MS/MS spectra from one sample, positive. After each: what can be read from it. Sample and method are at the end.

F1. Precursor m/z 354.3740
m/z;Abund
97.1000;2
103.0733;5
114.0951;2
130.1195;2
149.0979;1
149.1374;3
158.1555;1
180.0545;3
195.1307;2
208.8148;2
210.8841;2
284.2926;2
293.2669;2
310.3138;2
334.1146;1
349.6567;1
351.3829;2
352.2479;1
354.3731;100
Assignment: Best ion formula, uncertain: C23H48NO+. This scan alone may not settle the call. RT = 550 s

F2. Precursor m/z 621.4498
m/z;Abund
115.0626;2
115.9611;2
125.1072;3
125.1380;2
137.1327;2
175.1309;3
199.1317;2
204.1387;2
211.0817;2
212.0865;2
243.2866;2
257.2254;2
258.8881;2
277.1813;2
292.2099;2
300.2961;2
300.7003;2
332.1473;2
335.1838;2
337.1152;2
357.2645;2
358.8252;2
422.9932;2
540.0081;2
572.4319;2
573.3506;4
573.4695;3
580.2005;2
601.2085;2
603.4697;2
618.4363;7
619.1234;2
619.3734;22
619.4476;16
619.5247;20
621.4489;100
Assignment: Best ion formula, uncertain: C38H62NaO5+. This ion alone may not settle the call. RT = 549 s

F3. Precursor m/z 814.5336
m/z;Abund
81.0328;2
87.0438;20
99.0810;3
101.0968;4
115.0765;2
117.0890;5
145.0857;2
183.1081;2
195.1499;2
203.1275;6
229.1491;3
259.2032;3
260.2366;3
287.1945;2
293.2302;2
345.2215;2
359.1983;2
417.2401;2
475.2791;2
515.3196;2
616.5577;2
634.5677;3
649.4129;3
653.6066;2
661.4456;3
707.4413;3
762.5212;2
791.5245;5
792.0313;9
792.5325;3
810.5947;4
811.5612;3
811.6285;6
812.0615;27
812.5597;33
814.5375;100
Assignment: Low-mass fragments fit 145.0857 C7H13O3+, 99.0810 C6H11O+, 87.0438 C4H7O2+. Formula: undetermined. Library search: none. RT = 542 s

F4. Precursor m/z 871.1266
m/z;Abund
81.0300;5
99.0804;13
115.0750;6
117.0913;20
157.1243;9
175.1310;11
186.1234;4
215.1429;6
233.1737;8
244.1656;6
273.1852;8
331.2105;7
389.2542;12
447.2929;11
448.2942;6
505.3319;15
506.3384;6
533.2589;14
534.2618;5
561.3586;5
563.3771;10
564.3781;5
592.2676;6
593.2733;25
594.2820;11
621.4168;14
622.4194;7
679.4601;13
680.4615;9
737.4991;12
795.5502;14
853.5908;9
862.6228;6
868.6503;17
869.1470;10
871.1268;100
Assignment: Low-mass fragments fit 117.0913 C6H13O2+, 115.0750 C6H11O2+, 99.0804 C6H11O+. Formula: undetermined. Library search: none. RT = 546 s

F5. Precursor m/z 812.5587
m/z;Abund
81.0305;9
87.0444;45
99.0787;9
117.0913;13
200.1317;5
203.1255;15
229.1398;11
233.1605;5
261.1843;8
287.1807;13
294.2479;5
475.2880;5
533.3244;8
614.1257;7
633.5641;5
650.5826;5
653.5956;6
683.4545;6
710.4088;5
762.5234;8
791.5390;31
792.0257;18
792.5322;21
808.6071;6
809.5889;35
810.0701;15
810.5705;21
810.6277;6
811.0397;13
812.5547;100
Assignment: Low-mass fragments fit 117.0913 C6H13O2+, 87.0444 C4H7O2+. Formula: undetermined. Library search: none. RT = 541 s

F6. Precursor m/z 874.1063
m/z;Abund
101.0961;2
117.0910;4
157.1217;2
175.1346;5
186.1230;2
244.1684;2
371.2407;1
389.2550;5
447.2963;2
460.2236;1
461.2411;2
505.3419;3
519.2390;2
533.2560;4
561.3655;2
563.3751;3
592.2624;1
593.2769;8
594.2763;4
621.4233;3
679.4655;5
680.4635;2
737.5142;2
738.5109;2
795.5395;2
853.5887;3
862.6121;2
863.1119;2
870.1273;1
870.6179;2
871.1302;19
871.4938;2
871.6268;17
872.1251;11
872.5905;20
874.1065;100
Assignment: Low-mass fragments fit 117.0910 C6H13O2+, 101.0961 C6H13O+. Formula: undetermined. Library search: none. RT = 544 s

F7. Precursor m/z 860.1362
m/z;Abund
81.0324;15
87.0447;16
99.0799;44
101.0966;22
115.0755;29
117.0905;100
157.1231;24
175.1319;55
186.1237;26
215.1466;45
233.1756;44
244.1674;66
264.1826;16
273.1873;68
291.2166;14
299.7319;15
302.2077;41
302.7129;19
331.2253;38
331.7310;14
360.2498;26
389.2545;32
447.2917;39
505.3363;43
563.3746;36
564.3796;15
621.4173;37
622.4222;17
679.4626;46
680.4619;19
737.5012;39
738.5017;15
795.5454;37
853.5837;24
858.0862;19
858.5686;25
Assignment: Low-mass fragments fit 115.0755 C6H11O2+, 101.0966 C6H13O+. Formula: undetermined. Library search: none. RT = 547 s

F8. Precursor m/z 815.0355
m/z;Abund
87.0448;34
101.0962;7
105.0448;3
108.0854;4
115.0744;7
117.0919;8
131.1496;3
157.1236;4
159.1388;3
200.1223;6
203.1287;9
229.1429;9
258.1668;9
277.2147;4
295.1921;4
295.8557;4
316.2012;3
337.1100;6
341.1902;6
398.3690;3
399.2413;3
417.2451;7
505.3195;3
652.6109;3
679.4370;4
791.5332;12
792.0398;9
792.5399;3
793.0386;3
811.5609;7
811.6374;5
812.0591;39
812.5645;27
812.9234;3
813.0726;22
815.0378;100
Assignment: Low-mass fragments fit 105.0448 C6H5N2+, 101.0962 C6H13O+. Formula: undetermined. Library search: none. RT = 540 s

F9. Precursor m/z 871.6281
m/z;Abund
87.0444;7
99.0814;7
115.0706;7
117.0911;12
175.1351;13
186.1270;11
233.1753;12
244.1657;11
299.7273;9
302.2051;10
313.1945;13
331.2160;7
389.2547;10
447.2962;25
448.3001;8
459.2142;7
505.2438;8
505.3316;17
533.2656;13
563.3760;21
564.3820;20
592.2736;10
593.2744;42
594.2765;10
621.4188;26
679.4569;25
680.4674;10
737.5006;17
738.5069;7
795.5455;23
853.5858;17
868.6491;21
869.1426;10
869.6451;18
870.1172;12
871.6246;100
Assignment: Low-mass fragments fit 117.0911 C6H13O2+, 87.0444 C4H7O2+. Formula: undetermined. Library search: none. RT = 545 s

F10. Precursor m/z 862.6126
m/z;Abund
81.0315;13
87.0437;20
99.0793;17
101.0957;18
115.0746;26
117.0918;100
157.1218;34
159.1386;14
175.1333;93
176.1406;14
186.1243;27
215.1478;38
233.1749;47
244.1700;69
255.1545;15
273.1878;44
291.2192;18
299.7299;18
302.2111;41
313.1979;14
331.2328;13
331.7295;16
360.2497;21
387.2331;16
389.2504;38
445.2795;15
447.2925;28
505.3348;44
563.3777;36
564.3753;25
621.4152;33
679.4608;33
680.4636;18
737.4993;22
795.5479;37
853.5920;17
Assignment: Low-mass fragments fit 159.1386 C9H19O2+, 87.0437 C4H7O2+. Formula: undetermined. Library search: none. RT = 545 s

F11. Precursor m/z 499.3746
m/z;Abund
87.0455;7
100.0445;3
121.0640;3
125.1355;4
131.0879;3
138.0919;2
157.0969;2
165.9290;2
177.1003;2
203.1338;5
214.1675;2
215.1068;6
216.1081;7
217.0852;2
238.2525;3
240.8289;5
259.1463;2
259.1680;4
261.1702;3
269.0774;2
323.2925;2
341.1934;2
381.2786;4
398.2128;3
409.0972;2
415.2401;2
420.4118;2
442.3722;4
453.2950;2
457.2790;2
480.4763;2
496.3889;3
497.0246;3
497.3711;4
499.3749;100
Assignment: Best ion formula, uncertain: C30H52NaO4+. This scan alone may not settle the call. RT = 548 s

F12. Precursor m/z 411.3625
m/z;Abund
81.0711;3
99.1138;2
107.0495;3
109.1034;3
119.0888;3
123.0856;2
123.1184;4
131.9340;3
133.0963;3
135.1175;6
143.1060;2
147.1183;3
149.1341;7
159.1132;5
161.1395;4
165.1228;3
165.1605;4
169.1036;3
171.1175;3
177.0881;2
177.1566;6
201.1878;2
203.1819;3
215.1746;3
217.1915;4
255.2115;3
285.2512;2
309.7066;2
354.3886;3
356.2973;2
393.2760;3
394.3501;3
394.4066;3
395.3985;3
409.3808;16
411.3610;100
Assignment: Best ion formula, uncertain: C29H47O+. RT = 549 s

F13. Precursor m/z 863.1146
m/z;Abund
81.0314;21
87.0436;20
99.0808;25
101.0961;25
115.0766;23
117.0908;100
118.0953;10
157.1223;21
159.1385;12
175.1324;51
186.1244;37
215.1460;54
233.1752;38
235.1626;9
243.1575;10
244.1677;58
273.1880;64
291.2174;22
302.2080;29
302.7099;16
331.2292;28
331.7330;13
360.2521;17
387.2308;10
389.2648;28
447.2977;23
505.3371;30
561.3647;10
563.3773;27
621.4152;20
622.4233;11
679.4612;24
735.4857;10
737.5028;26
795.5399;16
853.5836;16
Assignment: Low-mass fragments fit 159.1385 C9H19O2+, 157.1223 C9H17O2+, 117.0908 C6H13O2+, 101.0961 C6H13O+, 99.0808 C6H11O+, 87.0436 C4H7O2+. Formula: undetermined. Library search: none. RT = 546 s

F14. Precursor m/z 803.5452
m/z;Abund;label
77.0723;4;
81.0314;11;C3H6NaO+
87.0438;100;C4H7O2+
88.0474;5;
99.0803;6;C6H11O+
101.0946;13;
115.0794;4;
117.0907;8;C6H13O2+
119.0956;5;
145.0885;9;
175.1336;10;C9H19O3+
184.0765;5;
200.1243;14;
201.1641;5;C15H21+
203.1299;12;
229.1432;14;C12H21O4+
230.1484;4;
258.1642;14;
261.1682;13;
262.1809;4;
273.1965;7;
285.2091;8;
287.1893;6;
289.2207;5;
307.2609;5;C18H36NaO2+
316.2058;12;
319.2115;6;C16H31O6+
379.2088;7;C19H32NaO6+
440.3214;4;
640.5495;5;
765.5060;5;
799.5388;5;
800.0361;11;
800.5730;15;
801.0383;5;
801.5584;14;
Assignment: Best ion formula, uncertain: C48H76NaO8+. This scan alone may not settle the call. RT = 542 s

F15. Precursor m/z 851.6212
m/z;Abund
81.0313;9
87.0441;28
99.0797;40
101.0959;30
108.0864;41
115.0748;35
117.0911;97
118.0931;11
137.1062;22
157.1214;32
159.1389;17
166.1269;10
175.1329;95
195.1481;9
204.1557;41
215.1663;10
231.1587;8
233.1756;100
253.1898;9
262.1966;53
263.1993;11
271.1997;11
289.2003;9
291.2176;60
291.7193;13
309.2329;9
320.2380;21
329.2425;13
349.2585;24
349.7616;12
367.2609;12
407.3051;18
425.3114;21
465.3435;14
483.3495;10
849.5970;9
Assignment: Low-mass fragments fit 117.0911 C6H13O2+, 101.0959 C6H13O+, 87.0441 C4H7O2+. Formula: undetermined. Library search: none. RT = 548 s

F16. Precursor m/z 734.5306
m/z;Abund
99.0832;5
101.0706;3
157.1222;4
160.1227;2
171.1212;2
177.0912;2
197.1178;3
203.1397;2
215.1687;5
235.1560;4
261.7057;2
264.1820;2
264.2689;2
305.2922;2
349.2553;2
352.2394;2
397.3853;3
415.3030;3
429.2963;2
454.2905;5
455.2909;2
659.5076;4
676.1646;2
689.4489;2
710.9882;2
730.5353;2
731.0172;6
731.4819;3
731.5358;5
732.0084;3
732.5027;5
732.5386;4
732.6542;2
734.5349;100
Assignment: Ion formula C44H73NNaO6+; adduct and structure open. This ion alone may not settle the call. RT = 547 s

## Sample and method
Organism or sample type: Homo sapiens
Instrument: maXis
Study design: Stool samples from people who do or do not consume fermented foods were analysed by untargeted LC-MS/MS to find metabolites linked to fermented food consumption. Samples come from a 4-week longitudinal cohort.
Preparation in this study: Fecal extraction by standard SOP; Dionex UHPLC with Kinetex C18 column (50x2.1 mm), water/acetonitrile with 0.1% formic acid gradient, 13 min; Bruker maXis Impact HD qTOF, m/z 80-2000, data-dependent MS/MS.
Material: feces
Project: Danone fermentation study
